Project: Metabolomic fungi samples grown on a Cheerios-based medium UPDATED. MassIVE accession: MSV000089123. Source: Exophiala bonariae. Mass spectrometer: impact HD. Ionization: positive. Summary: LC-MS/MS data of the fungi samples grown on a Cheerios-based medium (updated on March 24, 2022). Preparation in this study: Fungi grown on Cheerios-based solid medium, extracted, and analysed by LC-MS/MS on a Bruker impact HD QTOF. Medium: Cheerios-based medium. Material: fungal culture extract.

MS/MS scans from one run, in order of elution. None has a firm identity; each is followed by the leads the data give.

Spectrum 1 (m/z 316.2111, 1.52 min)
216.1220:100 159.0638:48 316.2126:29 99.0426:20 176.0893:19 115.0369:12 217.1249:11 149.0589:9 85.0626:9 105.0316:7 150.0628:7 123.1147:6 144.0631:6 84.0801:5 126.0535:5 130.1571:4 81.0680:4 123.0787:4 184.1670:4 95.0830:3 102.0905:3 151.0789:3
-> Tentatively COC(=O)CCC(=O)OCCN1C(C)(C)CC(O)CC1(C)C (C16H29NO5, [M+H]+). (p = 0.50).
Structure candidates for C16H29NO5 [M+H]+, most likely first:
- COC(=O)CCC(=O)OCCN1C(C)(C)CC(O)CC1(C)C, p=0.50
- C=C(CC(=O)OC)OOCCN1C(C)(C)CC(O)CC1(C)C, p=0.06
- COC(=O)CCC(=O)OCCN1C(C)(C)CCC(O)C1(C)C, p=0.03
- other, p=0.41
Peaks:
- 216.1220 = C10H18NO4+
- 176.0893 = C7H14NO4+
- 159.0638 = C7H11O4+
- 149.0589 = C9H9O2+
- 144.0631 = C6H10NO3+
- 126.0535 = C6H8NO2+
- 123.1147 = C9H15+
- 115.0369 = C5H7O3+
- 105.0316 = C7H5O+
- 99.0426 = C5H7O2+
- 84.0801 = C5H10N+

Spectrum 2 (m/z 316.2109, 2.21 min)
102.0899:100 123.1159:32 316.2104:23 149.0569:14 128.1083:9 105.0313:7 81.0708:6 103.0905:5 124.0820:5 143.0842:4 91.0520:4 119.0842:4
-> C16H30NO5+; most likely C16H29NO5 as [M+H]+. No structure assigned. Class: Fatty Acyls. (p = 0.87).
Structure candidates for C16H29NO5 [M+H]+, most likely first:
- COC(=O)CCC(=O)OCCN1C(C)(C)CC(O)CC1(C)C, p=0.21
- COC(=O)CCC(=O)OC1CC(C)(C)N(CCO)C(C)(C)C1 (in silico), p=0.06
- other, p=0.73
Peaks:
- 316.2104 = precursor
- 143.0842 = C11H11+
- 123.1159 = C9H15+
- 102.0899 = C5H12NO+

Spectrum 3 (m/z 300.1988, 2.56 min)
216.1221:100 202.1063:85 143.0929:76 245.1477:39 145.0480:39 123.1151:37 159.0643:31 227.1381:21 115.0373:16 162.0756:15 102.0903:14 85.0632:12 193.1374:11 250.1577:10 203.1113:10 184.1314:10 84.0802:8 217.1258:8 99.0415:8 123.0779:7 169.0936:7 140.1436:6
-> By mass alone: 123.1151 C9H15+, 84.0802 C5H10N+.

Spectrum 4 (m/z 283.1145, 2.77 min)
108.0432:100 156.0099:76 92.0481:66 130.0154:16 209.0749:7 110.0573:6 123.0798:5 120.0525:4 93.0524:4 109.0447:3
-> By mass alone: 123.0798 C8H11O+, 92.0481 C6H6N+.

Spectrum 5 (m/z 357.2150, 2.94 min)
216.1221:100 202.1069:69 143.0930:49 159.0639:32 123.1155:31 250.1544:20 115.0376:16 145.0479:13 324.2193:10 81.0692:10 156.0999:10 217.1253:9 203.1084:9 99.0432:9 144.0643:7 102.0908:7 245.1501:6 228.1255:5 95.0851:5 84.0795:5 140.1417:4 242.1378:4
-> Likely magnesium adduct ion: MgC17H34N2O2Cl+. (p = 0.51)

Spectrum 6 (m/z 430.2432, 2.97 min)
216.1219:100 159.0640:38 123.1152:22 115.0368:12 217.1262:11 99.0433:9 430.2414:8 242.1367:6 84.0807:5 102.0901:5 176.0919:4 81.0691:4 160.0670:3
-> [M+H]+ of C21H35NO8, probably COC(=O)CCC(=O)OCCN1C(C)(C)CC(OC(=O)CCC(=O)OC)CC1(C)C. Class: Carboxylic acids and derivatives. (p = 0.78).
Structure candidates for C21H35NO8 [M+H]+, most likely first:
- COC(=O)CCC(=O)OCCN1C(C)(C)CC(OC(=O)CCC(=O)OC)CC1(C)C, p=0.78
- other, p=0.22
Peaks:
- 430.2414 = precursor
- 242.1367 = C12H20NO4+
- 216.1219 = C10H18NO4+
- 159.0640 = C7H11O4+ (*CCOC(=O)CCC(=O)OC)
- 123.1152 = C9H15+
- 115.0368 = C5H7O3+ (*C(=O)CCC(=O)OC)
- 102.0901 = C5H12NO+
- 99.0433 = C5H7O2+
- 84.0807 = C5H10N+ tetrahydropyridinium (piperidine type)

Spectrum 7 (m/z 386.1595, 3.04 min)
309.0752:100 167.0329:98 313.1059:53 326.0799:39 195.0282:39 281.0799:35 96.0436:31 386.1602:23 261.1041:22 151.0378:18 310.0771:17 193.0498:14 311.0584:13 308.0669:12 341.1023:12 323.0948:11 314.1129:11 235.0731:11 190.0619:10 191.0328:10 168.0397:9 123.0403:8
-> Ion formula probably C21H24NO6+. (p = 0.67).
Structure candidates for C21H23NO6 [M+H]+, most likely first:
- COc1ccc(C=C2Oc3c(ccc(O)c3CN(C)C)C2=O)c(OC)c1OC, p=0.11
- COc1cc(OC)c(OC)cc1C=C1Oc2c(ccc(O)c2CN(C)C)C1=O, p=0.05
- COc1cc(C=C2Oc3c(ccc(O)c3CN(C)C)C2=O)cc(OC)c1OC, p=0.05
- other, p=0.79
Peaks:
- 386.1602 = precursor
- 314.1129 = C21H16NO2+
- 313.1059 = C21H15NO2+•
- 281.0799 = C20H11NO+•
- 235.0731 = C16H11O2+
- 193.0498 = C13H7NO+•
- 191.0328 = C10H7O4+
- 167.0329 = C8H7O4+
- 151.0378 = C8H7O3+
- 96.0436 = C5H6NO+

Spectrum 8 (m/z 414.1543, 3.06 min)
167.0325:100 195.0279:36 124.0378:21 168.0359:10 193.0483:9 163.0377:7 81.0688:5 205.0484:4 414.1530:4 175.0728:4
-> C22H24NO7+; most likely C22H23NO7 as [M+H]+. No structure assigned. (p = 0.77).
Peaks:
- 414.1530 = precursor
- 205.0484 = C11H9O4+
- 195.0279 = C9H7O5+
- 193.0483 = C10H9O4+
- 167.0325 = C8H7O4+
- 163.0377 = C9H7O3+
- 124.0378 = C6H6NO2+
- 81.0688 = C6H9+
